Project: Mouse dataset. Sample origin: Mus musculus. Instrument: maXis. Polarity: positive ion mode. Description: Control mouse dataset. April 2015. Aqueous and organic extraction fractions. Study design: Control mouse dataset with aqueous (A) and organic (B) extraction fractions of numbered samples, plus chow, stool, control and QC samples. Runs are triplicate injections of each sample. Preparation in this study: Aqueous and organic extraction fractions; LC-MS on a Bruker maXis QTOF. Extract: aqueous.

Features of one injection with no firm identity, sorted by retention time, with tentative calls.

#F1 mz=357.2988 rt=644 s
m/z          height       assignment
91.0538      30           C7H7+
93.0699      55           C7H9+
95.0853      40           C7H11+
97.1017      23           C7H13+
105.0669     12
107.0866     34
109.1006     56           C8H13+
110.1007     13
111.0789     32
111.1181     12
121.1008     100          C9H13+
122.1062     19
123.1165     14           C9H15+
135.1164     77           C10H15+
136.1225     20
137.1343     14
139.1134     33
140.1173     16
147.1160     14           C11H15+
149.1334     60
151.1472     26           C11H19+
157.1184     14
163.1447     22
165.1637     13           C12H21+
177.1621     31
191.1767     19
247.2412     58           C18H31+
248.2426     38
265.2522     86           C18H33O+
266.2556     23
267.2642     12
335.1863     15
339.2216     20
339.2896     64           C21H39O3+
340.2322     12
340.2917     28
Interpretation: C21H41O4+; most likely C21H40O4 as [M+H]+. No structure assigned. Likely class: Glycerolipids. (p = 0.93)

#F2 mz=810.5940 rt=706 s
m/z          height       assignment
98.1132      4
100.9745     4
131.0915     4
146.9821     11
184.0731     100          C5H15NO4P+
185.0757     6
208.0001     6            C5H7NO6P+
224.1311     4
367.3082     4
440.2213     4
440.7480     4
452.1942     4
508.3605     4
520.3894     4
531.1224     4
545.9662     5
568.0272     4
604.5330     5
604.8784     4
605.5834     4
609.2426     4
612.7452     4
625.5217     6
626.5177     14
627.5154     10
629.0656     4
640.2714     4
665.4111     5
679.3447     4
689.6177     4
749.5089     5
751.5458     4
774.4008     4
797.4206     4
808.5779     15
810.5834     9
Interpretation: Likely the lipid PC 38:4 (C46H84NO8P, [M+H]+). (p = 0.76)

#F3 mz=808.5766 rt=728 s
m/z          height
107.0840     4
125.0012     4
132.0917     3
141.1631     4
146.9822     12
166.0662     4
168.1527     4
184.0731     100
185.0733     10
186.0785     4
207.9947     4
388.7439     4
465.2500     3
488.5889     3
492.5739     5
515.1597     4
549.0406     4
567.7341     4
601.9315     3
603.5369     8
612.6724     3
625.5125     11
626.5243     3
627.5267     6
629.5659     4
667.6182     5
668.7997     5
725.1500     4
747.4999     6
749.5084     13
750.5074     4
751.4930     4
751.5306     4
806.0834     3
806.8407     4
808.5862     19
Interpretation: A weak lead: PC 38:6, C46H80NO8P, [M+H]+. What was isolated is the M+2 isotope of that ion. (p = 0.52)

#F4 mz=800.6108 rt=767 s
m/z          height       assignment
124.9992     10           C2H6O4P+
146.9810     6
164.0139     6
184.0730     100          C5H15NO4P+
185.0798     12           C9H13O4+
186.0813     7
188.0819     7
190.1592     6            C13H20N+
195.0074     8
213.1525     7
220.1152     6
248.0465     5            C12H11NO3P+
273.1670     6
296.8733     5
341.2958     6
349.0644     6
358.9348     6
389.3090     5
391.2631     6            C27H35O2+
413.2509     5
427.0143     5
459.2260     6
520.3400     6            C26H51NO7P+
539.8873     6
546.3296     6
606.5738     5
621.3331     7
629.5755     6
645.4999     5
661.6284     8
671.2927     6
683.5432     6
716.0406     6
735.5029     5
796.4832     6
800.6042     7
Interpretation: C45H87NO8P+; most likely C45H86NO8P as [M+H]+. No structure assigned. Likely class: Glycerophospholipids. (p = 0.81)

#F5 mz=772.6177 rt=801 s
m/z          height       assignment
95.0834      7
108.0851     7
134.9987     7
146.9768     6
164.0058     7
165.1006     7
184.0729     100          C5H15NO4P+
185.0733     9
186.1218     7
194.9999     7
216.0212     7
252.8812     7
264.2735     6
304.2674     6
314.8630     6
338.3072     6
339.2896     13           C21H39O3+
343.3026     6
347.2892     7
359.1874     6
375.2426     6
390.2991     9            C24H40NO3+
429.7493     7
446.8062     7
503.8656     6
510.9129     8
533.3176     6
599.5067     6
628.5466     6
633.4664     7
751.5333     6
769.9053     7
770.1835     9
770.5021     7
770.8095     8
772.6064     12
Interpretation: Likely the lipid PC O-36:2 (C44H86NO7P, [M+H]+). (p = 0.76)
